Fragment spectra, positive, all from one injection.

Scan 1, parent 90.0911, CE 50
44.0494 100% C2H6N+ (C2H6O lost) | 72.0808 50% C4H10N+ (H2O lost) | 90.0912 46% precursor | 61.0721 10% | 70.9243 8%
-> Likely Dimethylethanolamine, CN(C)CCO (C4H11NO, [M+H]+). Class: Organonitrogen compounds. The spectrum may be mixed. Observed at 412 s.
Structure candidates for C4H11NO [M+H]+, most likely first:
- Dimethylethanolamine, CN(C)CCO 0.76
- 2-(ethylamino)ethanol, CCNCCO 0.03
- other 0.21

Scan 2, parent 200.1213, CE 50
141.0483 100% C6H9N2S+ (C3H9N lost) | 126.0252 18% C5H6N2S+• | 60.0807 16% C3H10N+ (C6H8N2S lost) | 130.1278 12% | 136.8439 12% | 49.9057 11%
-> Best ion formula, uncertain: C9H18N3S+. The spectrum may be mixed. Observed at 413 s.

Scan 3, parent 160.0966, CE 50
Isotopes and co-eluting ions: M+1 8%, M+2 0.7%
160.0967 100% precursor | 88.0756 18% C4H10NO+ (C3H4O2 lost) | 58.0651 5% C3H8N+ dimethyliminium | 44.0494 2% C2H6N+ (C5H8O3 lost) | 102.0549 1% C4H8NO2+ (C3H6O lost) | 100.0756 1% C5H10NO+ (C2H4O2 lost) | 114.0914 1% | 70.0651 1%
-> Likely Betonicine, C[N+]1(C)CC(O)CC1C(=O)[O-] (C7H13NO3, [M+H]+). Observed at 413 s.
Structure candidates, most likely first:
- Betonicine, C[N+]1(C)CC(O)CC1C(=O)[O-] as [M+H]+ 0.86
- 4-methyl-1,4-oxazepane-6-carboxylic acid, CN1CCOCC(C(=O)O)C1 as [M+H]+ 0.05
- 4-hydroxy-1,1-dimethyl-3-pyrrolidin-1-iumcarboxylic acid, C[N+]1(C)CC(O)C(C(=O)O)C1 as [M]+ 0.04
- other 0.05

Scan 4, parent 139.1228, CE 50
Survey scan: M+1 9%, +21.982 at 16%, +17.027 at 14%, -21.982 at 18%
139.1229 100% precursor | 92.1103 16% | 98.0965 10% C6H12N+ (C2H3N lost) | 111.0921 9% C6H11N2+ (C2H4 lost) | 42.0338 6% C2H4N+ (C6H11N lost) | 70.0653 5% C4H8N+ (C4H7N lost) | 124.0994 4% | 113.0908 3%
-> Ion formula C8H15N2+; adduct and structure open. Observed at 414 s.

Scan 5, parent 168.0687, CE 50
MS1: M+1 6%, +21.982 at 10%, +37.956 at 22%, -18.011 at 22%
168.0691 100% precursor | 123.0112 36% C3H7O3S+ (C2H7N lost) | 58.0651 19% C3H8N+ (C2H6O3S lost) | 145.0074 17% | 97.0114 16% C5H5S+ (H9NO3 lost) | 46.0653 16% C2H8N+ (C3H6O3S lost)
-> Best ion formula, uncertain: C5H14NO3S+. Observed at 414 s.

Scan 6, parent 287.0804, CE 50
177.0679 100% C7H14O3P+ (C2H7O3P lost) | 99.0803 57% C6H11O+ (C3H10O5P2 lost) | 180.0796 54% | 97.0053 46% CH6O3P+ (C8H15O3P lost) | 220.9661 39% | 124.0797 35%
-> [M+H]+ of C9H20O6P2; best candidate, uncertain: CCC1(COP(C)(=O)OC)COP(C)(=O)OC1. A better scan would help confirm this. Observed at 414 s.
Structure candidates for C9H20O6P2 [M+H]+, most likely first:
- CCC1(COP(C)(=O)OC)COP(C)(=O)OC1 0.50
- other 0.50

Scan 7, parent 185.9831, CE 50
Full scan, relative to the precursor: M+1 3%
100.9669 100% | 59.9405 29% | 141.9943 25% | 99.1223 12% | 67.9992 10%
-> Likely inorganic or metal-containing ion. A better scan would help confirm this. Observed at 414 s.

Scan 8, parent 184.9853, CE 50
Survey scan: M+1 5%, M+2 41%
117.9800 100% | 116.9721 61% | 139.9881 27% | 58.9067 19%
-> Likely inorganic or metal-containing ion. Observed at 415 s.

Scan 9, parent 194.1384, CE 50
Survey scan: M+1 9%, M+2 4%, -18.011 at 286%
135.0441 100% | 194.1391 68% precursor | 132.1019 34% C6H14NO2+ (C2H6O2 lost) | 150.1126 27% C6H16NO3+ (C2H4O lost) | 88.0758 26% C4H10NO+ (C4H10O3 lost) | 70.0651 23% C4H8N+ (C4H12O4 lost) | 58.0651 23% C3H8N+ (C5H12O4 lost) | 107.0490 22% | 45.0337 12% C2H5O+ (C6H15NO3 lost)
-> Ion formula C8H20NO4+; adduct and structure open. Observed at 415 s.

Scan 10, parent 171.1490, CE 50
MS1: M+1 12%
46.0652 100% C2H8N+ (C7H11NO lost) | 72.0445 85% C3H6NO+ (C6H13N lost) | 171.1497 68% precursor | 89.0708 44% C3H9N2O+ (C6H10 lost) | 68.9653 25% | 43.9858 24%
-> Ion C9H19N2O+, likely [M+H]+ of C9H18N2O; structure open. Class: Organic carbonic acids and derivatives. Observed at 415 s.
Structure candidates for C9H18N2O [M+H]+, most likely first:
- 3-Cyclohexyl-1,1-dimethylurea, CN(C)C(=O)NC1CCCCC1 0.16
- other 0.84

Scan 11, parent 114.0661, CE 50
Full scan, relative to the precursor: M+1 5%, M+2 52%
114.0660 100% precursor | 44.0494 100% C2H6N+ (C2H2N2O lost) | 72.0808 11% | 92.0728 8% | 43.0179 7% C2H3O+ (C2H5N3 lost) | 59.9020 6% | 86.0716 5% C3H8N3+ (CO lost) | 87.1141 5%
-> Likely Creatinine, CN1CC(=O)NC1=N (C4H7N3O, [M+H]+). Class: Carboxylic acids and derivatives. Observed at 415 s.
Structure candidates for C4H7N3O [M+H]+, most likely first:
- Creatinine, CN1CC(=O)NC1=N 0.86
- other 0.14

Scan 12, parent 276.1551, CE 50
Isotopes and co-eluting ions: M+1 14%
60.0808 100% C3H10N+ | 109.0394 31% C5H5N2O+ (C6H17NO4 lost) | 225.2049 23% | 95.9144 22%
-> Best ion formula, uncertain: C11H22N3O5+. A better scan would help confirm this. Observed at 415 s.

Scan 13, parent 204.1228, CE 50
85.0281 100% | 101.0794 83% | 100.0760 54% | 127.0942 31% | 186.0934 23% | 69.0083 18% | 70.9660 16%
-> Ion formula C9H18NO4+; adduct and structure open. The spectrum may be mixed. Observed at 415 s.

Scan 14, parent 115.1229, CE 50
72.0808 100% C4H10N+ (C2H5N lost) | 70.0653 21% C4H8N+ (C2H7N lost) | 55.0544 20% C4H7+ (C2H8N2 lost) | 43.0149 8% | 44.0495 8% C2H6N+ (C4H9N lost) | 85.8800 8% | 51.0080 7% | 49.9154 7%
-> Ion C6H15N2+, likely [M+H]+ of C6H14N2; structure open. Observed at 416 s.
Structure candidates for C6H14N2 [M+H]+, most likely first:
- 2,4,5-trimethylimidazolidine, CC1NC(C)C(C)N1 0.05
- 2-methyl-1,3-diazepane, CC1NCCCCN1 0.04
- N'-ethenylbutane-1,4-diamine, C=CNCCCCN 0.04
- 2-(aziridin-1-yl)-2-methylpropan-1-amine, CC(C)(CN)N1CC1 0.03
- other 0.84

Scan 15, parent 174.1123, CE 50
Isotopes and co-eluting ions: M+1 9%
174.1125 100% precursor | 114.0913 25% C6H12NO+ (C2H4O2 lost) | 58.0652 10% C3H8N+ (C5H8O3 lost) | 61.0759 5%
-> Ion C8H16NO3+, likely [M+H]+ of C8H15NO3; structure open. Observed at 416 s.
Structure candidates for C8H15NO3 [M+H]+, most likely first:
- 6-Acetamidohexanoic acid, CC(=O)NCCCCCC(=O)O 0.30
- other 0.70

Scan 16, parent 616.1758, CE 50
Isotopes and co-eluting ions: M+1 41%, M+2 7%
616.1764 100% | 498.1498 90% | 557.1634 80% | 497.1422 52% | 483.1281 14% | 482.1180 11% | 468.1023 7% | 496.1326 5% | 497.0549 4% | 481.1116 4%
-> Formula candidates: C28H30N3O13+, score 0.25. Observed at 416 s.

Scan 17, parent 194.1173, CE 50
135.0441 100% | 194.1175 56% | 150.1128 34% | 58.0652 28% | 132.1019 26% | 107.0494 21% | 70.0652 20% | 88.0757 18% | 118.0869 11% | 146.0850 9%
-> Precursor loses C3H9N to 135.0441. Fragments with one fitting formula: 107.0494 C7H7O+, 88.0757 C4H10NO+, 70.0652 C4H8N+, 58.0652 C3H8N+. The spectrum may be mixed. Observed at 416 s.

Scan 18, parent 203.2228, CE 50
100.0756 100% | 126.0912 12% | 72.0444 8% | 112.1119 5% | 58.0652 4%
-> Best ion formula, uncertain: C10H27N4+. The spectrum may be mixed. Observed at 416 s.

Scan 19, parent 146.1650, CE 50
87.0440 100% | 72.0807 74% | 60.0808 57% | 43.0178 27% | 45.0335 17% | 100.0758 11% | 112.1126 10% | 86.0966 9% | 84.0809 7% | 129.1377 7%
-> Ion formula C7H20N3+; adduct and structure open. The spectrum may be mixed. Observed at 417 s.

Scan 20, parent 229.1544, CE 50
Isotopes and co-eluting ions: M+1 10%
229.1545 100% precursor | 70.0651 52% C4H8N+ (C7H13NO3 lost) | 142.0862 39% C7H12NO2+ (C4H9NO lost) | 60.0807 11% C3H10N+ (C8H11NO3 lost) | 58.0651 9% C3H8N+ (C8H13NO3 lost) | 114.0547 6% C5H8NO2+ (C6H13NO lost) | 124.0755 4% C7H10NO+ (C4H11NO2 lost) | 114.0915 3% C6H12NO+ (C5H9NO2 lost) | 59.0729 2% | 98.0601 2% C5H8NO+ (C6H13NO2 lost)
-> [M]+ of C11H21N2O3; best candidate, uncertain: Tmap, CC(C(=O)N1CCCC1C(=O)[O-])[N+](C)(C)C. Class: Carboxylic acids and derivatives. Observed at 417 s.
Structure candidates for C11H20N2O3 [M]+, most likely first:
- Tmap, CC(C(=O)N1CCCC1C(=O)[O-])[N+](C)(C)C 0.70
- other 0.30

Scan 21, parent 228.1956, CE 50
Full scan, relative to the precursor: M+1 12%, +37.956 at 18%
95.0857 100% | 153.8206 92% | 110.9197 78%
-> Ion formula C13H26NO2+; adduct and structure open. Observed at 417 s.

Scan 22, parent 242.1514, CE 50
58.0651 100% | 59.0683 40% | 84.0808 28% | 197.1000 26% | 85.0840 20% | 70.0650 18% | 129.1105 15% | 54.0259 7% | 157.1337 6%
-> Fragments with one fitting formula: 157.1337 C8H17N2O+, 84.0808 C5H10N+, 70.0650 C4H8N+, 58.0651 C3H8N+. The spectrum may be mixed. Observed at 417 s.

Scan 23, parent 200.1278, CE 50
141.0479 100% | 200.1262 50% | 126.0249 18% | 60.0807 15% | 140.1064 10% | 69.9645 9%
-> Ion formula C10H18NO3+; adduct and structure open. A better scan would help confirm this. Much of the strong signal is not assigned to this ion. The spectrum may be mixed. Observed at 417 s.

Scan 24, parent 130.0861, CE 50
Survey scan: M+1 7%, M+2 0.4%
84.0807 100% C5H10N+ (CH2O2 lost) | 130.0862 33% precursor
-> Ion C6H12NO2+, likely [M+H]+ of C6H11NO2; structure open. Class: Carboxylic acids and derivatives. Observed at 418 s.
Structure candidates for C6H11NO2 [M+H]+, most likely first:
- Pipecolic acid, O=C(O)C1CCCCN1 0.34
- other 0.66

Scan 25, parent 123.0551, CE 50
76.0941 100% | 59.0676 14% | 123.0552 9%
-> Best ion formula, uncertain: C6H7N2O+. Much of the strong signal is not assigned to this ion. The spectrum may be mixed. Observed at 419 s.

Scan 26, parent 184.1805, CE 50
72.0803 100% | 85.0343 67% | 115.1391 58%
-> Best ion formula, uncertain: C10H22N3+. The spectrum may be mixed. Observed at 419 s.

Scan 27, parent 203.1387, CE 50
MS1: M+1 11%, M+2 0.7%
100.0756 100% C5H10NO+ (C4H9NO2 lost) | 203.1389 15% precursor | 126.0913 11% C7H12NO+ (C2H7NO2 lost) | 72.0443 6% C3H6NO+ (C6H13NO2 lost) | 58.0651 4%
-> [M+H]+ of C9H18N2O3; best candidate, uncertain: N-Acetylisoputreanine, CC(=O)NCCCNCCCC(=O)O. Class: Carboxylic acids and derivatives. Observed at 419 s.
Structure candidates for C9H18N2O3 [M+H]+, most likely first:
- N-Acetylisoputreanine, CC(=O)NCCCNCCCC(=O)O 0.68
- other 0.32

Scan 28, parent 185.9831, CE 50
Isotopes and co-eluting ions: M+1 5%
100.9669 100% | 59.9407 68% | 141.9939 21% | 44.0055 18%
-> Likely inorganic or metal-containing ion. Observed at 419 s.

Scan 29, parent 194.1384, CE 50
135.0439 100% | 194.1392 55% precursor | 150.1122 30% C6H16NO3+ (C2H4O lost) | 132.1016 29% C6H14NO2+ (C2H6O2 lost) | 58.0651 27% C3H8N+ (C5H12O4 lost) | 70.0652 27% C4H8N+ (C4H12O4 lost) | 107.0496 22% | 88.0758 17% C4H10NO+ (C4H10O3 lost) | 118.0862 10% C5H12NO2+ (C3H8O2 lost) | 76.9229 7%
-> Ion formula C8H20NO4+; adduct and structure open. The spectrum may be mixed. Observed at 419 s.

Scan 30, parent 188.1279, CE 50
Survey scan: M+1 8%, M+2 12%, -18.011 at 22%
188.1280 100% precursor | 58.0651 27% C3H8N+ (C6H10O3 lost) | 128.1065 12% C7H14NO+ (C2H4O2 lost) | 84.9314 7% | 114.0918 7% C6H12NO+ (C3H6O2 lost)
-> Ion C9H18NO3+, likely [M+H]+ of C9H17NO3; structure open. Observed at 419 s.
Structure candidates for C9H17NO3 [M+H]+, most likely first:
- 2-methoxy-8-methyl-1,3-dioxa-8-azaspiro[4.5]decane, COC1OCC2(CCN(C)CC2)O1 0.15
- other 0.85

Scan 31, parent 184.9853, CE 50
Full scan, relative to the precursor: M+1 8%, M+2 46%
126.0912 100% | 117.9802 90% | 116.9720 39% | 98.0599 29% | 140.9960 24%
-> Likely inorganic or metal-containing ion. A better scan would help confirm this. Observed at 419 s.

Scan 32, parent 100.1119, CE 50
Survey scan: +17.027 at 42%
100.1119 100% precursor | 55.0542 43% C4H7+ (C2H7N lost) | 83.0853 19% C6H11+ (NH3 lost) | 72.0807 15% C4H10N+ (C2H4 lost) | 56.0494 13% C3H6N+ (C3H8 lost) | 82.0655 11%
-> [M+H]+ of C6H13N; best candidate, uncertain: Cyclohexylamine, NC1CCCCC1. Class: Organonitrogen compounds. Observed at 419 s.
Structure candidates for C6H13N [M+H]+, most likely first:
- Cyclohexylamine, NC1CCCCC1 0.59
- other 0.41

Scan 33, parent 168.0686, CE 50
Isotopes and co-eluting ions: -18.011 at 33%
168.0686 100% precursor | 58.0651 25% C3H8N+ (C2H6O3S lost) | 124.1363 18% | 47.9909 17%
-> Best ion formula, uncertain: C5H14NO3S+. Observed at 419 s.

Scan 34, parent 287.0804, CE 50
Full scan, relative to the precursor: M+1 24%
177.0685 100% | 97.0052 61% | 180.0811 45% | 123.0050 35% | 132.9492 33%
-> Best ion formula, uncertain: C9H21O6P2+. A better scan would help confirm this. Observed at 419 s.

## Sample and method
Mass spectrometer: Thermo Orbitrap Exploris 240
Run type: pooled QC
This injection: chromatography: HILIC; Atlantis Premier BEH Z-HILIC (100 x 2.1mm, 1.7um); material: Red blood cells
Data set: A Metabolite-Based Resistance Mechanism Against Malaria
